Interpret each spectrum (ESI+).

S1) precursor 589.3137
589.315 ; intensité 224 [precursor]
587.548 ; intensité 209
502.301 ; intensité 347
501.298 ; intensité 1000 [C28H46KO5+ (loss of C3H4O3)]
500.343 ; intensité 128
485.324 ; intensité 278
337.254 ; intensité 210 [C24H33O+]
173.097 ; intensité 262 [C12H13O+]
145.050 ; intensité 214 [C6H9O4+]
135.081 ; intensité 313 [C9H11O+]
133.087 ; intensité 341
105.071 ; intensité 476 [C8H9+]
100.113 ; intensité 287
95.086 ; intensité 277 [C7H11+]
89.061 ; intensité 692
87.045 ; intensité 290 [C4H7O2+]
81.071 ; intensité 286 [C6H9+]
71.087 ; intensité 258 [C5H11+]
Interpretation: Ion formula probably C31H50KO8+. This ion alone may not settle the call. (p = 0.66). tR 838 s.

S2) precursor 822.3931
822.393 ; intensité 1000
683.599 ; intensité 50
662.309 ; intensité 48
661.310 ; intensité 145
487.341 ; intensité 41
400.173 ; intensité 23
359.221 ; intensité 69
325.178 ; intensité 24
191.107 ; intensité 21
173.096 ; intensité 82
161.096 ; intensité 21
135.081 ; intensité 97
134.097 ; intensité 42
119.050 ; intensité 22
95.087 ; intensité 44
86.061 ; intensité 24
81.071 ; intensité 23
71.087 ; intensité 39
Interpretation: Low-mass fragments fit 135.081 C9H11O+, 134.097 C9H12N+, 86.061 C4H8NO+, 81.071 C6H9+. No confident formula. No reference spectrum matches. tR 839 s.

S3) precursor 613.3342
527.339 ; intensité 107 [C32H47O6+ (loss of CH3NaO3)]
526.352 ; intensité 185
525.319 ; intensité 148 [C30H46NaO6+ (loss of C3H4O3)]
455.296 ; intensité 138
454.293 ; intensité 691
439.320 ; intensité 73 [C27H44NaO3+ (loss of C6H6O6)]
396.259 ; intensité 288
395.256 ; intensité 1000 [C24H36NaO3+]
355.263 ; intensité 45
227.083 ; intensité 56
105.071 ; intensité 60 [C8H9+]
90.092 ; intensité 77
89.061 ; intensité 67
87.045 ; intensité 135 [C4H7O2+]
Interpretation: Ion formula probably C33H50NaO9+. This ion alone may not settle the call. (p = 0.75). tR 839 s.

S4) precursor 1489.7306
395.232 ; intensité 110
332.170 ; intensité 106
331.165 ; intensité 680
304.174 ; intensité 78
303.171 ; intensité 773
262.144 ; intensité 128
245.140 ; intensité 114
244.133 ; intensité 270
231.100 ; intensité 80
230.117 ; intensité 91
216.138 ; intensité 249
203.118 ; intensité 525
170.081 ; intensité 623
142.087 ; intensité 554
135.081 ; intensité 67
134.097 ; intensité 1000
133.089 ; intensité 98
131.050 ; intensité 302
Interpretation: Low-mass fragments fit 142.087 C7H12NO2+, 135.081 C9H11O+, 134.097 C9H12N+. No confident formula. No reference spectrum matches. tR 840 s.

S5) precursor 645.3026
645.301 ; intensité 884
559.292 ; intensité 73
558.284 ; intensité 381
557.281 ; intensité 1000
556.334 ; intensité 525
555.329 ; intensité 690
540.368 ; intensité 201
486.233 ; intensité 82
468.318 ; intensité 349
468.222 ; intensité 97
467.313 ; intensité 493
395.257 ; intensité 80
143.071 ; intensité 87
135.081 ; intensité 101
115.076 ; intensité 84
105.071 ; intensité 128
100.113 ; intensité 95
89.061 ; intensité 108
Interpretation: Low-mass fragments fit 135.081 C9H11O+, 115.076 C6H11O2+, 105.071 C8H9+, 100.113 C6H14N+. No confident formula. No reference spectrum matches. tR 841 s.

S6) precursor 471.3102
356.266 ; intensité 283
355.263 ; intensité 1000 [C24H35O2+ (loss of C5H8O3)]
277.217 ; intensité 86 [C18H29O2+ (loss of C11H14O3)]
247.169 ; intensité 130 [C16H23O2+]
245.153 ; intensité 116 [C16H21O2+]
233.190 ; intensité 100 [C16H25O+]
213.164 ; intensité 144 [C16H21+]
211.148 ; intensité 85 [C16H19+]
165.091 ; intensité 132 [C10H13O2+]
159.117 ; intensité 86 [C12H15+]
145.101 ; intensité 87 [C11H13+]
133.086 ; intensité 177
121.065 ; intensité 188 [C8H9O+]
107.086 ; intensité 107 [C8H11+]
105.071 ; intensité 109 [C8H9+]
100.113 ; intensité 137
89.061 ; intensité 370
57.071 ; intensité 153 [C4H9+]
Interpretation: Ion formula probably C29H43O5+. May be an in-source fragment. (p = 0.79). tR 842 s.

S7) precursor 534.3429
428.316 ; intensité 572 [C27H42NO3+ (loss of C3H6O4)]
426.798 ; intensité 170
340.272 ; intensité 196
339.268 ; intensité 694 [C24H35O+ (loss of C6H13NO6)]
321.258 ; intensité 432 [C24H33+]
277.217 ; intensité 257 [C18H29O2+]
233.190 ; intensité 197 [C16H25O+]
229.159 ; intensité 193 [C16H21O+]
215.180 ; intensité 233 [C16H23+]
165.091 ; intensité 183 [C10H13O2+]
135.081 ; intensité 266 [C9H11O+]
133.086 ; intensité 506
121.065 ; intensité 190 [C8H9O+]
117.055 ; intensité 169 [C5H9O3+]
105.071 ; intensité 277 [C8H9+]
90.056 ; intensité 1000 [C3H8NO2+]
89.061 ; intensité 760
57.071 ; intensité 198 [C4H9+]
Interpretation: C30H48NO7+; most likely C30H47NO7 as [M+H]+. No structure assigned. Class: Steroids and steroid derivatives. (p = 0.72). tR 843 s.

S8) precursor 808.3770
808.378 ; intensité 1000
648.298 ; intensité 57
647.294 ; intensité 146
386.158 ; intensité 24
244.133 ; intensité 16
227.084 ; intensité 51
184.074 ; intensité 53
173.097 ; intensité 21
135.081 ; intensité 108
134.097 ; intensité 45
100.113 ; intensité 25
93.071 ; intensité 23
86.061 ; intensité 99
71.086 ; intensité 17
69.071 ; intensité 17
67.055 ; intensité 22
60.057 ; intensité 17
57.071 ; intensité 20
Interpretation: Low-mass fragments fit 135.081 C9H11O+, 134.097 C9H12N+, 100.113 C6H14N+, 86.061 C4H8NO+, 71.086 C5H11+, 67.055 C5H7+. No confident formula. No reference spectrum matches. tR 845 s.

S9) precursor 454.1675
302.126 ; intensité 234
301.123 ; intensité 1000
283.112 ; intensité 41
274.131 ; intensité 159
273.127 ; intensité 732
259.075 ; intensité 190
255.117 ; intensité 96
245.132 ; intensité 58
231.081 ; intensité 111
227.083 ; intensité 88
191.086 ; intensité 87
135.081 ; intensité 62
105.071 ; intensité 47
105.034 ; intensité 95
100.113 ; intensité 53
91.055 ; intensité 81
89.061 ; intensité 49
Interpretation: Low-mass fragments fit 135.081 C9H11O+, 100.113 C6H14N+, 91.055 C7H7+. Tentative formulas, best first: C17H32N3O7S2+ 0.12. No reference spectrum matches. tR 846 s.

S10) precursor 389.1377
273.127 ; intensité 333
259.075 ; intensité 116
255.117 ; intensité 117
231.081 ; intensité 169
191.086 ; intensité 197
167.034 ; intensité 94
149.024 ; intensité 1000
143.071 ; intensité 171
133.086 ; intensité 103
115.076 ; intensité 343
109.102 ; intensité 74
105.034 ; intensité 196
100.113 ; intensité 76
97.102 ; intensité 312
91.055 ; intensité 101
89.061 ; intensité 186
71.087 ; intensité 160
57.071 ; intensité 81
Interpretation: Tentative formulas, best first: C24H21O5+ 0.72; C16H25N2O7S+ 0.14. Under C24H21O5+: peaks explained: 273.127 C20H17O+, 259.075 C18H11O2+, 255.117 C20H15+, 231.081 C17H11O+, 191.086 C15H11+, 167.034 C8H7O4+, 149.024 C8H5O3+, 115.076 C6H11O2+, 109.102 C8H13+, 105.034 C7H5O+, 91.055 C7H7+, 71.087 C5H11+, 57.071 C4H9+. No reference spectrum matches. tR 847 s.

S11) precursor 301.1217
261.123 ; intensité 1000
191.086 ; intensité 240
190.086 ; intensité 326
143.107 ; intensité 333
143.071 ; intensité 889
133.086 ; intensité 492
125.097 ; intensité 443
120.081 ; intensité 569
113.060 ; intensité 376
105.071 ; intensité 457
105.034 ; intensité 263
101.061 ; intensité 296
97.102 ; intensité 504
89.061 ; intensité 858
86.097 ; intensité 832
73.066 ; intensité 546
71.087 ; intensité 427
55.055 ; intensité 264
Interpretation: Low-mass fragments fit 143.107 C8H15O2+, 133.086 C6H13O3+, 125.097 C8H13O+, 120.081 C8H10N+, 113.060 C6H9O2+, 105.071 C8H9+, 101.061 C5H9O2+, 97.102 C7H13+, 89.061 C4H9O2+, 86.097 C5H12N+. Often a marker: 133.086 (polyethylene glycol unit), 120.081 (phenylalanine immonium), 89.061 (polyethylene glycol unit); isomers are possible. No confident formula. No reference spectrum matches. tR 848 s.

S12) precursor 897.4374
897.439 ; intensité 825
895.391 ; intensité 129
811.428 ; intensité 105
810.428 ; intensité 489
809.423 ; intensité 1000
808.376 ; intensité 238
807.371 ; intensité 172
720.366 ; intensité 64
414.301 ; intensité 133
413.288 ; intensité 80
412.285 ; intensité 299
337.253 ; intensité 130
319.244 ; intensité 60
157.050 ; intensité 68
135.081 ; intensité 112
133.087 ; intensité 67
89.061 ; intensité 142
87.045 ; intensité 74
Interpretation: Low-mass fragments fit 135.081 C9H11O+, 133.087 C6H13O3+, 89.061 C4H9O2+. No confident formula. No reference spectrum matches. tR 848 s.

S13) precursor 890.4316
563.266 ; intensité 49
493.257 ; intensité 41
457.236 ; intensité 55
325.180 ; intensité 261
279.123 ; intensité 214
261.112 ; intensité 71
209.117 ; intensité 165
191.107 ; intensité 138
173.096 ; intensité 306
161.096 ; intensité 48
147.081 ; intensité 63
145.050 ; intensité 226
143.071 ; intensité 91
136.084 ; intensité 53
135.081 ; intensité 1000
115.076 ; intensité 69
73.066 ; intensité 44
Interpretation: Low-mass fragments fit 135.081 C9H11O+, 115.076 C6H11O2+. No confident formula. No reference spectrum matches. tR 850 s.

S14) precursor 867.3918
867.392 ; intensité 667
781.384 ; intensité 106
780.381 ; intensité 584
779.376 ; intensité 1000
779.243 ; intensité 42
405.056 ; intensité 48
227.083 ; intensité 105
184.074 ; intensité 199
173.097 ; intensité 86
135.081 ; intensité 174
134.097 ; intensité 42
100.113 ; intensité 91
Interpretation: Low-mass fragments fit 135.081 C9H11O+, 100.113 C6H14N+. No confident formula. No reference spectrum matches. tR 851 s.

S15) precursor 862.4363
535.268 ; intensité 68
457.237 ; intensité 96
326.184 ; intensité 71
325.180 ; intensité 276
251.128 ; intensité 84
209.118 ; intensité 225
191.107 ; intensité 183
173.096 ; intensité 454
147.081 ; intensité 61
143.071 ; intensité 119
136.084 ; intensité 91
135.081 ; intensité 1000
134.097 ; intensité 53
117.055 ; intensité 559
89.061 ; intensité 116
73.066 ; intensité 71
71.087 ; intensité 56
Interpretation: Low-mass fragments fit 135.081 C9H11O+, 134.097 C9H12N+, 117.055 C5H9O3+, 89.061 C4H9O2+, 73.066 C4H9O+. No confident formula. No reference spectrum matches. tR 851 s.

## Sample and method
Species: Fusarium fujikuroi
Acquired on: Q Exactive
Sample: treatment: conditioned medium of R. solanacearum GMI1000 (ralsolamycin producer); material: culture extract; medium: high-nitrogen ICI medium (60 mM NH4NO3)
Title: Fusarium
Repository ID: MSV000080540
